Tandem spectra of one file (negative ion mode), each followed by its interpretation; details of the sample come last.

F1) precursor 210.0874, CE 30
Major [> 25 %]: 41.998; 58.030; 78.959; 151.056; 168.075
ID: Tentative composition C9H12N3O3-. This scan alone may not settle the call. Much of the strong signal is not assigned to this ion. Retention 291 s.

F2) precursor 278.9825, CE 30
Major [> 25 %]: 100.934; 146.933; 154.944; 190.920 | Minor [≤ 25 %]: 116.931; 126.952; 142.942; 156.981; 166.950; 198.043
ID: Likely inorganic or metal-containing ion. This scan alone may not settle the call. (p = 0.78). Retention 291 s.

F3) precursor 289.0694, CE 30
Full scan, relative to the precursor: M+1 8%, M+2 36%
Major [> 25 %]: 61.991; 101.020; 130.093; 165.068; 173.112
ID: Tentative composition C9H18ClO8-. Another ion of the same compound would help confirm this. Much of the strong signal is not assigned to this ion. Retention 291 s.

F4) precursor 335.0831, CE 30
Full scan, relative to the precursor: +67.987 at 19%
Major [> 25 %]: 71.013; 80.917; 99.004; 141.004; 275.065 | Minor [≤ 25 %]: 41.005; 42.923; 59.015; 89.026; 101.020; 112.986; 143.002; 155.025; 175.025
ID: Low-mass fragments fit 71.013 C3H3O2-, 59.015 C2H3O2-, 41.005 C2HO-. Retention 293 s.

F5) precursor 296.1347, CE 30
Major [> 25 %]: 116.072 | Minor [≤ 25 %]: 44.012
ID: Tentative composition C12H18N5O4-. This scan alone may not settle the call. (p = 0.77). Retention 293 s.
Peak formulas, by exact mass: 116.072 C5H10NO2-

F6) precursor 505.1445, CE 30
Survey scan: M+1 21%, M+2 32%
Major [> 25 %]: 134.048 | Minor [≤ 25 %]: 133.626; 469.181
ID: Tentatively Rovafovir etalafenamide, CCOC(=O)C(C)NP(=O)(COC1C=C(F)C(n2cnc3c(N)ncnc32)O1)Oc1ccccc1 (C21H24FN6O6P, [M-H]-). This scan alone may not settle the call. (p = 0.66). Retention 294 s.
Possible structures for C21H24FN6O6P [M-H]- (probability): Rovafovir etalafenamide, CCOC(=O)C(C)NP(=O)(COC1C=C(F)C(n2cnc3c(N)ncnc32)O1)Oc1ccccc1, p=0.66; not listed, p=0.34

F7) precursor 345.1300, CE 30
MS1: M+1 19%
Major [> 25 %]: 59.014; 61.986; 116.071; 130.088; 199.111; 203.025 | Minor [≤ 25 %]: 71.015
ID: Low-mass fragments fit 116.071 C5H10NO2-, 59.014 C2H3O2-. Retention 295 s.

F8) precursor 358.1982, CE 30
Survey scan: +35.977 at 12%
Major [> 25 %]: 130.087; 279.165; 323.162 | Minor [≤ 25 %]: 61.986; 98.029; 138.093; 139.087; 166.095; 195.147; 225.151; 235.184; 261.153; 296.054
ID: Likely formula C16H29N3O6 ([M-H]-, ion C16H28N3O6-). Likely class: Polypeptides. This scan alone may not settle the call. (p = 0.92). Retention 295 s.
Possible structures for C16H29N3O6 [M-H]- (probability): Asp-Ile-Leu, CCC(C)C(NC(=O)C(N)CC(=O)O)C(=O)NC(CC(C)C)C(=O)O, p=0.04; Asp-Ile-Ile, CCC(C)C(NC(=O)C(NC(=O)C(N)CC(=O)O)C(C)CC)C(=O)O, p=0.04; Asp-Leu-Leu, CC(C)CC(NC(=O)C(CC(C)C)NC(=O)C(N)CC(=O)O)C(=O)O, p=0.03; Asp-Leu-Ile, CCC(C)C(NC(=O)C(CC(C)C)NC(=O)C(N)CC(=O)O)C(=O)O, p=0.03; not listed, p=0.86
Peak formulas, by exact mass: 130.087 C6H12NO2-; 138.093 C8H12NO-; 139.087 C7H11N2O-; 225.151 C13H21O3-; 323.162 C16H23N2O5- (H2O + NH3 lost)

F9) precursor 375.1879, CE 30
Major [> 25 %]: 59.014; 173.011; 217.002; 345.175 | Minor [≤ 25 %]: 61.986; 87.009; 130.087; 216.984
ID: Low-mass fragments fit 87.009 C3H3O3-, 59.014 C2H3O2-. The spectrum may be mixed. Retention 295 s.

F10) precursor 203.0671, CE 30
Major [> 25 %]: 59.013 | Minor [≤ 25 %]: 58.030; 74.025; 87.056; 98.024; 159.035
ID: Likely formula C7H12N2O5 ([M-H]-, ion C7H11N2O5-). (p = 0.83) The spectrum may be mixed. Retention 296 s.
Peak formulas, by exact mass: 58.030 C2H4NO-; 59.013 C2H3O2-; 74.025 C2H4NO2-; 87.056 C3H7N2O-; 98.024 C4H4NO2-

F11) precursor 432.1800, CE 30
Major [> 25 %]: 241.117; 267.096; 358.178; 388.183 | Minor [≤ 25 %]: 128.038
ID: Candidate ion formulas, none certain: C18H30N3O7S- (score 0.12, explains 100%). The spectrum may be mixed. Retention 296 s.

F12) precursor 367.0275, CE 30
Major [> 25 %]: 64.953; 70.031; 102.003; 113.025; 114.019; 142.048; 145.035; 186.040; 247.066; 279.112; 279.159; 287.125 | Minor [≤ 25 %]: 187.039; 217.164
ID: Low-mass fragments fit 114.019 C4H4NO3-, 113.025 C5H5O3-, 70.031 C3H4NO-. Possible markers: 113.025 (hexuronic acid or hexose fragment). Retention 296 s.

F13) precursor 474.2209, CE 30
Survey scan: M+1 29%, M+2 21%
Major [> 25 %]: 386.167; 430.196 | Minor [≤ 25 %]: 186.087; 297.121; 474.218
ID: Tentative composition C19H32N5O9-. (p = 0.68). Retention 296 s.
Peak formulas, by exact mass: 186.087 C7H12N3O3-; 386.167 C15H24N5O7- (C4H8O2 lost); 430.196 C17H28N5O8- (C2H4O lost); 474.218 precursor

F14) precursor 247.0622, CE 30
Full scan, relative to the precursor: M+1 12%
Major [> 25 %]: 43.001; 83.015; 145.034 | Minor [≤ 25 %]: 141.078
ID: Tentative composition C13H11O5-. Another ion of the same compound would help confirm this. (p = 0.54). Retention 297 s.
Peak formulas, by exact mass: 83.015 C4H3O2-

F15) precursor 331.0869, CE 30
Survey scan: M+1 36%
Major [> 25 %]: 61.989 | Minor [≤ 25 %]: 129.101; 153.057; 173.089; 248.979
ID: Candidate ion formulas, none certain: C15H15N4O3S- (score 0.39, explains 74%). Retention 300 s.

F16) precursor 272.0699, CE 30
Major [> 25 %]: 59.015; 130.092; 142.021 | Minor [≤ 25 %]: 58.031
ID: Likely formula C10H15N3O4S ([M-H]-, ion C10H14N3O4S-). This scan alone may not settle the call. (p = 0.81). Retention 301 s.
Peak formulas, by exact mass: 58.031 C2H4NO-; 59.015 C2H3O2-

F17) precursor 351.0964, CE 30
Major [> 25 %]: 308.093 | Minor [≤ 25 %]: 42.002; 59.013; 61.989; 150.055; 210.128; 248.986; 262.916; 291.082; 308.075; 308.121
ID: Neutral losses: HNCO to 308.093. Candidate ion formulas, none certain: C12H20N2O8P- (score 0.09, explains 68%). Retention 301 s.

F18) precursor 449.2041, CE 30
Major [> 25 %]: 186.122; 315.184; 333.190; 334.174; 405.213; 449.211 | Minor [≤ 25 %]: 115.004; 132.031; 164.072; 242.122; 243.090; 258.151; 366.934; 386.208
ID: Neutral losses: CO2 to 405.213. Low-mass fragments fit 115.004 C4H3O4-. Candidate ion formulas, none certain: C21H29N4O7- (score 0.10, explains 83%). Retention 302 s.

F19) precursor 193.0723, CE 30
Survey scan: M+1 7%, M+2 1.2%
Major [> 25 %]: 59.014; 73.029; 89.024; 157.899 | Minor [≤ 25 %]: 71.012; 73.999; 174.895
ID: Likely formula C7H14O6 ([M-H]-, ion C7H13O6-). (p = 0.82). Retention 304 s.
Peak formulas, by exact mass: 59.014 C2H3O2-; 73.029 C3H5O2-; 89.024 C3H5O3-

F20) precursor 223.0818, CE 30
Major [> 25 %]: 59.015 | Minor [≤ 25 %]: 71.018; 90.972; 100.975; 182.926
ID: Likely formula C6H12O5 ([M+CH3COO]-, ion C8H15O7-). Another ion of the same compound would help confirm this. (p = 0.78) The spectrum may be mixed. Retention 304 s.
Peak formulas, by exact mass: 59.015 C2H3O2-

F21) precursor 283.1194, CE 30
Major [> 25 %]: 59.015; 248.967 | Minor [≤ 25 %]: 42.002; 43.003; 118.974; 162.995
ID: Tentative composition C14H19O6-. This scan alone may not settle the call. The spectrum may be mixed. Retention 304 s.

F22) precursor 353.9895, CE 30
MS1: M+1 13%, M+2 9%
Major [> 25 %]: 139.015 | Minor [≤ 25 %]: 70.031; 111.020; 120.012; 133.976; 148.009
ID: Candidate ion formulas, none certain: C8H10N3O9P2- (score 0.41, explains 89%). Retention 304 s.

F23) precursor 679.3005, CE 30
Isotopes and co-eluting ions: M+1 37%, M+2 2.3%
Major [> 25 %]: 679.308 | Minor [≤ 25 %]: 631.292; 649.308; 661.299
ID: Likely formula C40H44N2O8 ([M-H]-, ion C40H43N2O8-). Retention 308 s.

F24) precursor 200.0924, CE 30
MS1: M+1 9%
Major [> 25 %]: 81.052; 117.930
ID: Tentative composition C9H14NO4-. This scan alone may not settle the call. Much of the strong signal is not assigned to this ion. Retention 310 s.

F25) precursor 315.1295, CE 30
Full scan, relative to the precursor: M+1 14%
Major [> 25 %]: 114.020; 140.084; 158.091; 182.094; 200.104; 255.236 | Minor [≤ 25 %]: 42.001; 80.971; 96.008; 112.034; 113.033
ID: Tentative composition C12H19N4O6-. (p = 0.69). Retention 311 s.
Peak formulas, by exact mass: 96.008 C4H2NO2-; 114.020 C4H4NO3-; 140.084 C6H10N3O-; 182.094 C8H12N3O2-; 200.104 C8H14N3O3-

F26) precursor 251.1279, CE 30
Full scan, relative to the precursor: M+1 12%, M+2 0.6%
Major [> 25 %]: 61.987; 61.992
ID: Tentative composition C14H19O4-. May be an in-source fragment. Much of the strong signal is not assigned to this ion. Retention 312 s.

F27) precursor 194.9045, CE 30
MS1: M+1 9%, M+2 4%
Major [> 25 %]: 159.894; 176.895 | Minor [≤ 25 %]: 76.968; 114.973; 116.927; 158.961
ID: Likely inorganic or metal-containing ion. (p = 0.80). Retention 315 s.

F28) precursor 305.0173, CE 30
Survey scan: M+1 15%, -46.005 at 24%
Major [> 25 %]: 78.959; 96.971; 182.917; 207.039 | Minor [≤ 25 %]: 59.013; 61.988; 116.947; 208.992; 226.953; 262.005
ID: Tentative composition C9H10N2O8P-. (p = 0.86). Retention 316 s.
Peak formulas, by exact mass: 59.013 C2H3O2-; 78.959 O3P-; 96.971 H2O4P-

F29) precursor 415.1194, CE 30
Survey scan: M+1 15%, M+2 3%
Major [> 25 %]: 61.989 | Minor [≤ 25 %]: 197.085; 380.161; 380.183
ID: Candidate ion formulas, none certain: C17H23N2O8S- (score 0.11, explains 81%). Retention 317 s.

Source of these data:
Instrument: ABI Sciex 6600 TripleTOF
Preparation in this study: Frozen holobiont ground, extracted with methanol/acetonitrile/water (2:2:1), dried, reconstituted in acetonitrile/water; HILIC (BEH Amide) LC-MS/MS on TripleTOF 6600, IDA, positive and negative modes.
Method: HILIC, negative mode
Run type: pooled QC
Sample metadata: material: Holobiont; sample source: holobiont; chromatography: HILIC; ACQUITY UPLC BEH Amide (100 x 2.1mm,1.7um)
Data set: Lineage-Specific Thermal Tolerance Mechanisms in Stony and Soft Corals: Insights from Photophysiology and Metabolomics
